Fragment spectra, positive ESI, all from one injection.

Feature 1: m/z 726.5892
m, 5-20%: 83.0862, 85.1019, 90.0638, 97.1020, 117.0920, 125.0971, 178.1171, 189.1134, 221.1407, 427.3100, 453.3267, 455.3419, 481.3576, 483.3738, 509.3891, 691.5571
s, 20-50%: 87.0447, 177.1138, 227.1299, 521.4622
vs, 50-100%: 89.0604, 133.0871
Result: By mass alone: 89.0604 C4H9O2+, 87.0447 C4H7O2+, 85.1019 C6H13+, 83.0862 C6H11+. Often a marker: 89.0604 (polyethylene glycol unit); isomers are possible. No formula scored well. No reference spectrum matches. The spectrum may be mixed. Eluted at 7.7 min. Collision energy 35.

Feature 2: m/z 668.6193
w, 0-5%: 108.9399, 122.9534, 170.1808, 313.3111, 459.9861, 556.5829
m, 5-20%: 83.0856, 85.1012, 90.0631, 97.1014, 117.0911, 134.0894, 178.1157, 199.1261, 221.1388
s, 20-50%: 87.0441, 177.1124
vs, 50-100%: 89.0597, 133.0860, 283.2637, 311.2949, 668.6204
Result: Ion formula probably C41H82NO5+. The spectrum may be mixed. Eluted at 7.8 min. Collision energy 35.
Peak assignments: m/z 668.6204 precursor; m/z 313.3111 C20H41O2+; m/z 311.2949 C20H39O2+; m/z 283.2637 C18H35O2+; m/z 117.0911 C6H13O2+; m/z 97.1014 C7H13+; m/z 87.0441 C4H7O2+; m/z 85.1012 C6H13+; m/z 83.0856 C6H11+

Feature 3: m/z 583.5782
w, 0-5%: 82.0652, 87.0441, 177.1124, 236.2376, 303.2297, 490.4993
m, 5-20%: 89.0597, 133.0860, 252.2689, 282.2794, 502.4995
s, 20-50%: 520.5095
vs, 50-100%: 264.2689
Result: Tentatively the lipid Cer 36:1;O2 (C36H71NO3, [M+NH4]+). The spectrum may be mixed. Eluted at 7.8 min. Collision energy 35.
Peak assignments: m/z 520.5095 C34H66NO2+ (C2H9NO lost); m/z 502.4995 C34H64NO+ (C2H11NO2 lost); m/z 282.2794 C18H36NO+; m/z 264.2689 C18H34N+; m/z 252.2689 C17H34N+

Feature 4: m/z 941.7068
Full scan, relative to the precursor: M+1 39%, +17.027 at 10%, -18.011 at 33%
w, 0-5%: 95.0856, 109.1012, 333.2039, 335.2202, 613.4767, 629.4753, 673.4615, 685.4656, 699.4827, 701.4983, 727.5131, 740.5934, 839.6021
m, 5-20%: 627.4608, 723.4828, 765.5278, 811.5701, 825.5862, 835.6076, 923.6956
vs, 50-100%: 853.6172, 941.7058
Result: Ion formula probably C55H98NaO10+. The call may need more than this one scan. Eluted at 7.8 min. Collision energy 35.
Peak assignments: m/z 941.7058 precursor; m/z 923.6956 C55H96NaO9+ (H2O lost); m/z 853.6172 C50H86NaO9+ (C5H12O lost); m/z 839.6021 C49H84NaO9+; m/z 825.5862 C48H82NaO9+; m/z 811.5701 C47H80NaO9+; m/z 727.5131 C42H72NaO8+; m/z 699.4827 C40H68NaO8+; m/z 685.4656 C39H66NaO8+; m/z 335.2202 C18H32NaO4+; m/z 333.2039 C18H30NaO4+; m/z 109.1012 C8H13+

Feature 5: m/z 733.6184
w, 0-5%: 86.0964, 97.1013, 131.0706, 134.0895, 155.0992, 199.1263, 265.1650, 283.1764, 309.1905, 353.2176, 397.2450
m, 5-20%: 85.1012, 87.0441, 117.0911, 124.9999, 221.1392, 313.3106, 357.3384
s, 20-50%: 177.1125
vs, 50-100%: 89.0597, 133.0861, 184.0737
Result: By mass alone: 117.0911 C6H13O2+, 89.0597 C4H9O2+, 87.0441 C4H7O2+, 85.1012 C6H13+. Often a marker: 89.0597 (polyethylene glycol unit); isomers are possible. No formula scored well. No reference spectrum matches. The spectrum may be mixed. Eluted at 7.7 min. Collision energy 35.

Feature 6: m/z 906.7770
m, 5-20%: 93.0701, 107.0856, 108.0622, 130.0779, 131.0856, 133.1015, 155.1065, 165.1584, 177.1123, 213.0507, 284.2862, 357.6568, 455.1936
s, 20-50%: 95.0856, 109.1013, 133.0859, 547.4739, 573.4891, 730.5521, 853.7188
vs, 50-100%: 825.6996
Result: Ion formula probably C55H104NO8+. The spectrum may be mixed. Eluted at 7.8 min. Collision energy 35.
Peak assignments: m/z 825.6996 C53H93O6+ (C2H11NO2 lost); m/z 573.4891 C37H65O4+; m/z 547.4739 C35H63O4+; m/z 155.1065 C9H15O2+; m/z 131.0856 C10H11+; m/z 130.0779 C10H10+•; m/z 109.1013 C8H13+; m/z 107.0856 C8H11+; m/z 95.0856 C7H11+; m/z 93.0701 C7H9+

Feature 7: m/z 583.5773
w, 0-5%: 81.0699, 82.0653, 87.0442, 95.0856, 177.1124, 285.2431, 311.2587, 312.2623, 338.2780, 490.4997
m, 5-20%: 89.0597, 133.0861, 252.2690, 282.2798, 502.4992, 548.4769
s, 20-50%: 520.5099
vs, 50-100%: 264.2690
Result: Tentatively the lipid Cer 36:1;O2 (C36H71NO3, [M+NH4]+). The spectrum may be mixed. Eluted at 7.7 min. Collision energy 35.
Peak assignments: m/z 520.5099 C34H66NO2+ (C2H9NO lost); m/z 502.4992 C34H64NO+ (C2H11NO2 lost); m/z 311.2587 C19H35O3+; m/z 282.2798 C18H36NO+; m/z 264.2690 C18H34N+; m/z 252.2690 C17H34N+

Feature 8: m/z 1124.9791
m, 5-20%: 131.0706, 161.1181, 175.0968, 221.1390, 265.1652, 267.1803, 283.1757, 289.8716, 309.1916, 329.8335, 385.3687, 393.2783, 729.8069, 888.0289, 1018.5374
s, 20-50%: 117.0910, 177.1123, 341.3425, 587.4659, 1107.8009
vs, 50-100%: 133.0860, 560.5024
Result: By mass alone: 131.0706 C6H11O3+, 117.0910 C6H13O2+. No formula scored well. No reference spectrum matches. Eluted at 7.8 min. Collision energy 35.

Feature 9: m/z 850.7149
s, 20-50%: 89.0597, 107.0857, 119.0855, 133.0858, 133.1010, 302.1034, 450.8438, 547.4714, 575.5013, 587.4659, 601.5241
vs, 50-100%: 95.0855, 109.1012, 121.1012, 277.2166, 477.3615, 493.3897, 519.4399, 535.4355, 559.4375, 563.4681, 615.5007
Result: By mass alone: 121.1012 C9H13+, 119.0855 C9H11+, 109.1012 C8H13+, 107.0857 C8H11+, 95.0855 C7H11+, 89.0597 C4H9O2+. Often a marker: 89.0597 (polyethylene glycol unit); isomers are possible. No formula scored well. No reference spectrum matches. Eluted at 7.8 min. Collision energy 35.

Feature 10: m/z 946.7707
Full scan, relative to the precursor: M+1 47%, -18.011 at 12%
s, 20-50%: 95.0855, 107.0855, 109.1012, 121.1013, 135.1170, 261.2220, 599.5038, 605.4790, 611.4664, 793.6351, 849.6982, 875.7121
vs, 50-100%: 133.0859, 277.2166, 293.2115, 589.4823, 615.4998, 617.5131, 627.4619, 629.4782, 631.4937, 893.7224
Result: Ion formula probably C57H104NO9+. A better scan would help confirm this. Eluted at 7.6 min. Collision energy 35.
Peak assignments: m/z 893.7224 C57H97O7+ (2 H2O + NH3 lost); m/z 875.7121 C57H95O6+ (H9NO3 lost); m/z 849.6982 C55H93O6+ (C2H11NO3 lost); m/z 631.4937 C39H67O6+; m/z 629.4782 C39H65O6+; m/z 617.5131 C39H69O5+; m/z 615.4998 C39H67O5+; m/z 605.4790 C37H65O6+; m/z 599.5038 C39H67O4+; m/z 589.4823 C37H65O5+; m/z 293.2115 C18H29O3+; m/z 277.2166 C18H29O2+; m/z 261.2220 C18H29O+; m/z 135.1170 C10H15+; m/z 121.1013 C9H13+; m/z 109.1012 C8H13+; m/z 107.0855 C8H11+; m/z 95.0855 C7H11+

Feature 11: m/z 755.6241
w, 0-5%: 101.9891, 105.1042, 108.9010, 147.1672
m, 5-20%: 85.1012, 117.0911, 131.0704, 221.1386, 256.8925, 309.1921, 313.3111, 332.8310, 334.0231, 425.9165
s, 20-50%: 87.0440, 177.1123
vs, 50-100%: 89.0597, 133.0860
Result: Ion formula probably C44H84NO8+. What was isolated is the M+1 isotope of that ion. The spectrum may be mixed. Eluted at 7.7 min. Collision energy 35.

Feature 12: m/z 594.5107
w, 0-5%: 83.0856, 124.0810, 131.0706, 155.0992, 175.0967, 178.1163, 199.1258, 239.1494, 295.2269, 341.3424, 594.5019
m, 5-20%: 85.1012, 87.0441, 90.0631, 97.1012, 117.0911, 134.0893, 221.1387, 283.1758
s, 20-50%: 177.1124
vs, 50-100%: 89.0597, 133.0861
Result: By mass alone: 117.0911 C6H13O2+, 97.1012 C7H13+, 89.0597 C4H9O2+, 87.0441 C4H7O2+, 85.1012 C6H13+. Often a marker: 89.0597 (polyethylene glycol unit); isomers are possible. No formula scored well. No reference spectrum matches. The spectrum may be mixed. Eluted at 7.8 min. Collision energy 35.

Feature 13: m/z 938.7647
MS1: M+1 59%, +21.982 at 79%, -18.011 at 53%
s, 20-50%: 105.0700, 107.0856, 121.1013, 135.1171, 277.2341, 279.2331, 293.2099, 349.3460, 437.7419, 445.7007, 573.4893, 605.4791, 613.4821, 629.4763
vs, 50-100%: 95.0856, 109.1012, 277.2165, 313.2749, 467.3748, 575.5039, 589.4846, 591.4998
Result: By mass alone: 135.1171 C10H15+, 121.1013 C9H13+, 109.1012 C8H13+, 107.0856 C8H11+, 105.0700 C8H9+, 95.0856 C7H11+. No formula scored well. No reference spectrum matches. Eluted at 7.6 min. Collision energy 35.

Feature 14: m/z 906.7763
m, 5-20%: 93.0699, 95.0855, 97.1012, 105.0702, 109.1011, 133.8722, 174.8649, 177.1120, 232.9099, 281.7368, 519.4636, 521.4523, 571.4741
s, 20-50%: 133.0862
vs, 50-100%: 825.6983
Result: Ion formula probably C55H104NO8+. The spectrum may be mixed. Eluted at 7.7 min. Collision energy 35.
Peak assignments: m/z 825.6983 C53H93O6+ (C2H11NO2 lost); m/z 519.4636 C30H63O6+; m/z 109.1011 C8H13+; m/z 105.0702 C8H9+; m/z 97.1012 C7H13+; m/z 95.0855 C7H11+; m/z 93.0699 C7H9+

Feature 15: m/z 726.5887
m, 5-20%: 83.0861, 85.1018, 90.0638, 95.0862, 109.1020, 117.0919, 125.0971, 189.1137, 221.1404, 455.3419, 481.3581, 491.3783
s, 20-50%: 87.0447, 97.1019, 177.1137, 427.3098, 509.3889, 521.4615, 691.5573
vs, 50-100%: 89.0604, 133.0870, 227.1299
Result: Ion formula probably C42H80NO8+. The spectrum may be mixed. Eluted at 7.6 min. Collision energy 35.

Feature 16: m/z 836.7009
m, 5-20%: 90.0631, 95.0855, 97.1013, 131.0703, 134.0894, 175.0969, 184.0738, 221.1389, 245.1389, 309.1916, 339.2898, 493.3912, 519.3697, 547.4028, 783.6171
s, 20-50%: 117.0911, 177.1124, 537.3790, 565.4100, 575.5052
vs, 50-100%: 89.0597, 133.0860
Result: Ion formula probably C50H94NO8+. The spectrum may be mixed. Eluted at 7.8 min. Collision energy 35.
Peak assignments: m/z 575.5052 C37H67O4+; m/z 565.4100 C33H57O7+; m/z 537.3790 C31H53O7+; m/z 493.3912 C30H53O5+; m/z 339.2898 C21H39O3+; m/z 309.1916 C14H29O7+; m/z 245.1389 C12H21O5+; m/z 184.0738 C9H12O4+•; m/z 175.0969 C8H15O4+; m/z 131.0703 C6H11O3+; m/z 117.0911 C6H13O2+; m/z 97.1013 C7H13+; m/z 95.0855 C7H11+

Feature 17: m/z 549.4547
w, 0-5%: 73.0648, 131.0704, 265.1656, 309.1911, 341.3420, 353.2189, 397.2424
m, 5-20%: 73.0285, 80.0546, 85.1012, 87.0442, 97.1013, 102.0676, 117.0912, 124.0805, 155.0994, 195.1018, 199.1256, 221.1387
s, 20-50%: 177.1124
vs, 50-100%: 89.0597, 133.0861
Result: By mass alone: 117.0912 C6H13O2+, 97.1013 C7H13+, 89.0597 C4H9O2+, 87.0442 C4H7O2+, 85.1012 C6H13+, 73.0285 C3H5O2+. Often a marker: 89.0597 (polyethylene glycol unit); isomers are possible. No formula scored well. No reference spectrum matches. The spectrum may be mixed. Eluted at 7.7 min. Collision energy 35.

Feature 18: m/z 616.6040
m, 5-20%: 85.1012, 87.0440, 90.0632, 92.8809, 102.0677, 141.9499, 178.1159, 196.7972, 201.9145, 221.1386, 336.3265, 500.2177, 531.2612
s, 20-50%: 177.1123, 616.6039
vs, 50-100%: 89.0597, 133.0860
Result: Ion formula C41H78NO2+; adduct and structure open. A better scan would help confirm this. The spectrum may be mixed. Eluted at 7.7 min. Collision energy 35.
Peak assignments: m/z 616.6039 precursor; m/z 336.3265 C22H42NO+; m/z 87.0440 C4H7O2+; m/z 85.1012 C6H13+

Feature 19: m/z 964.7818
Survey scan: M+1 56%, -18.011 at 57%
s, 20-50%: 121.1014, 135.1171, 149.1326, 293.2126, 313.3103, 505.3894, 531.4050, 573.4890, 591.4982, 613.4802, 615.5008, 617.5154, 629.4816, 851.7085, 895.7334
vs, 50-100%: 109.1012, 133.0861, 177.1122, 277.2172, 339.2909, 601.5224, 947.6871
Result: By mass alone: 149.1326 C11H17+, 135.1171 C10H15+, 121.1014 C9H13+, 109.1012 C8H13+. No formula scored well. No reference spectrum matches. Eluted at 7.7 min. Collision energy 35.

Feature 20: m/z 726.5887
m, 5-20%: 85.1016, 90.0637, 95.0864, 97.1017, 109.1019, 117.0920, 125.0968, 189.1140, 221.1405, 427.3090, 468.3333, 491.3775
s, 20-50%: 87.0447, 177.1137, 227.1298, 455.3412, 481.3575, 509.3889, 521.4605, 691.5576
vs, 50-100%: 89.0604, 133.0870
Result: Ion formula probably C42H80NO8+. The spectrum may be mixed. Eluted at 7.7 min. Collision energy 35.
Peak assignments: m/z 468.3333 C26H46NO6+; m/z 227.1298 C15H17NO+•; m/z 189.1140 C12H15NO+•; m/z 125.0968 C8H13O+; m/z 117.0920 C6H13O2+; m/z 109.1019 C8H13+; m/z 97.1017 C7H13+; m/z 95.0864 C7H11+; m/z 87.0447 C4H7O2+; m/z 85.1016 C6H13+

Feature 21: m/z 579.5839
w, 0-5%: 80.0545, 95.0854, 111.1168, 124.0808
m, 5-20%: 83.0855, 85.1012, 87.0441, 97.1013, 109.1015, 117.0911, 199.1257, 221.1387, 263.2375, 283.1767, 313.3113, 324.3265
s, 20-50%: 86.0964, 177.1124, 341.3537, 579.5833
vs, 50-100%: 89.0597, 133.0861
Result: C37H75N2O2+; most likely C37H74N2O2 as [M+H]+. No structure assigned. The spectrum may be mixed. Eluted at 7.7 min. Collision energy 35.
Peak assignments: m/z 579.5833 precursor; m/z 341.3537 C21H45N2O+; m/z 324.3265 C21H42NO+; m/z 313.3113 C20H41O2+; m/z 263.2375 C18H31O+; m/z 117.0911 C6H13O2+; m/z 111.1168 C8H15+; m/z 109.1015 C8H13+; m/z 97.1013 C7H13+; m/z 87.0441 C4H7O2+; m/z 86.0964 C5H12N+; m/z 85.1012 C6H13+; m/z 83.0855 C6H11+
Candidates for C37H74N2O2 [M+H]+, with the chance of each: 0.18 CCCCCCCCCCCCCCCC(=O)NCCCCCNC(=O)CCCCCCCCCCCCCCC (in silico); 0.82 not listed

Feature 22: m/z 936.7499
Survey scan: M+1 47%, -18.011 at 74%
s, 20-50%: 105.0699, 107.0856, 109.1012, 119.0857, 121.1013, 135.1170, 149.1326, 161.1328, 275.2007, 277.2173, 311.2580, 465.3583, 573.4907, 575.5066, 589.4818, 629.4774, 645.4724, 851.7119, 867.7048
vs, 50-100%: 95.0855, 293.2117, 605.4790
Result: By mass alone: 161.1328 C12H17+, 149.1326 C11H17+, 135.1170 C10H15+, 121.1013 C9H13+, 119.0857 C9H11+, 109.1012 C8H13+, 107.0856 C8H11+, 105.0699 C8H9+, 95.0855 C7H11+. No formula scored well. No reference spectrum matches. Eluted at 7.7 min. Collision energy 35.

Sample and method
MS platform: Obitrap ID-X Tribrid
Method: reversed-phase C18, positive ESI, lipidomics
Run type: pooled QC
This injection: material: Bone
Study: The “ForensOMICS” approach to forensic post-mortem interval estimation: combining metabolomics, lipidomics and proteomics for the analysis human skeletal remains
